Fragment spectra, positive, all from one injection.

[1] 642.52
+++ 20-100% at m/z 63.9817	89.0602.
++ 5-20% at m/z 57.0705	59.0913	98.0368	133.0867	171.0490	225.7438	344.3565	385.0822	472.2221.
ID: Low-mass fragments fit 133.0867 C6H13O3+, 89.0602 C4H9O2+. Elutes at 10.5 min.

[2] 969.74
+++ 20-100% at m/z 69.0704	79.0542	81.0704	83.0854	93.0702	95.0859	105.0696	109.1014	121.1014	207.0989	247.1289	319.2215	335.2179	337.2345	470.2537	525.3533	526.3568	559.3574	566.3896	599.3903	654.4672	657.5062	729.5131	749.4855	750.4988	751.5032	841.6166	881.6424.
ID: Low-mass fragments fit 121.1014 C9H13+, 109.1014 C8H13+, 95.0859 C7H11+, 93.0702 C7H9+, 83.0854 C6H11+, 81.0704 C6H9+, 79.0542 C6H7+, 69.0704 C5H9+. Elutes at 10.6 min.

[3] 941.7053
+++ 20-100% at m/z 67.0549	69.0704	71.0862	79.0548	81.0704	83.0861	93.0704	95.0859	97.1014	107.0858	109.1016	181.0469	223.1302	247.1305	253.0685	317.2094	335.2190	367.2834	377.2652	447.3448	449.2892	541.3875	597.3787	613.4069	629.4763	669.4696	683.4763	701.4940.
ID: Low-mass fragments fit 109.1016 C8H13+, 107.0858 C8H11+, 97.1014 C7H13+, 95.0859 C7H11+, 93.0704 C7H9+, 83.0861 C6H11+, 81.0704 C6H9+, 79.0548 C6H7+, 69.0704 C5H9+. Elutes at 10.7 min.

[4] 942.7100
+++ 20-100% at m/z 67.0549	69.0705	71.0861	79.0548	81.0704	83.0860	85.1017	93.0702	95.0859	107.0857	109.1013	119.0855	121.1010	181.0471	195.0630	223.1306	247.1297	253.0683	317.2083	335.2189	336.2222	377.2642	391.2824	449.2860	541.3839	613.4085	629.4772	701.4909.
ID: Low-mass fragments fit 121.1010 C9H13+, 119.0855 C9H11+, 109.1013 C8H13+, 107.0857 C8H11+, 95.0859 C7H11+, 93.0702 C7H9+, 85.1017 C6H13+, 83.0860 C6H11+, 81.0704 C6H9+, 79.0548 C6H7+, 71.0861 C5H11+, 69.0705 C5H9+. Elutes at 10.7 min.

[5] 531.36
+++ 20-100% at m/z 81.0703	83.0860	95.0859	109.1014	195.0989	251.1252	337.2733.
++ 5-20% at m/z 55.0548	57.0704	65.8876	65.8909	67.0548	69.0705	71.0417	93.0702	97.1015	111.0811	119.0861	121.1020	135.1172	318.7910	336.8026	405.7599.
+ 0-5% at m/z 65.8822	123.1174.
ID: Low-mass fragments fit 135.1172 C10H15+, 119.0861 C9H11+, 111.0811 C7H11O+, 109.1014 C8H13+, 97.1015 C7H13+, 95.0859 C7H11+, 93.0702 C7H9+, 83.0860 C6H11+, 81.0703 C6H9+, 69.0705 C5H9+, 67.0548 C5H7+, 57.0704 C4H9+, 55.0548 C4H7+. Elutes at 10.7 min.

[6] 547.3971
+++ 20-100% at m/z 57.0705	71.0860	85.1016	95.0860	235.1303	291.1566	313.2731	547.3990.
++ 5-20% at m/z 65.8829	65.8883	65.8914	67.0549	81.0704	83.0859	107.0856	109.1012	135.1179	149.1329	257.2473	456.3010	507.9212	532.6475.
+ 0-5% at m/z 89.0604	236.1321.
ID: Low-mass fragments fit 149.1329 C11H17+, 109.1012 C8H13+, 107.0856 C8H11+, 95.0860 C7H11+, 85.1016 C6H13+, 83.0859 C6H11+, 81.0704 C6H9+, 71.0860 C5H11+, 67.0549 C5H7+. Elutes at 10.8 min.

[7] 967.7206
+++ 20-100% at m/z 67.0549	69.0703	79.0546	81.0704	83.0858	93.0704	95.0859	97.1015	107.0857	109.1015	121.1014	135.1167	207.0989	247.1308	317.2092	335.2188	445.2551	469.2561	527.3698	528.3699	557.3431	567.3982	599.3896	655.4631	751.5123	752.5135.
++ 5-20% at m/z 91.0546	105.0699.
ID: Low-mass fragments fit 135.1167 C10H15+, 121.1014 C9H13+, 109.1015 C8H13+, 107.0857 C8H11+, 105.0699 C8H9+, 97.1015 C7H13+, 95.0859 C7H11+, 93.0704 C7H9+, 91.0546 C7H7+, 83.0858 C6H11+, 81.0704 C6H9+, 79.0546 C6H7+, 69.0703 C5H9+. Elutes at 10.8 min.

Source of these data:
Species: Euphorbiaceae
Instrument: Q-Exactive Plus
Preparation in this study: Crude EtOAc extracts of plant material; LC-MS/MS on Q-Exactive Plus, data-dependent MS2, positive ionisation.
Material: plant crude extract
Method: Q-Exactive Plus, ddMS2, positive mode
Setting: New Caledonia
Extract: ethyl acetate
Data set: New Caledonian Euphorbiaceae part2
MassIVE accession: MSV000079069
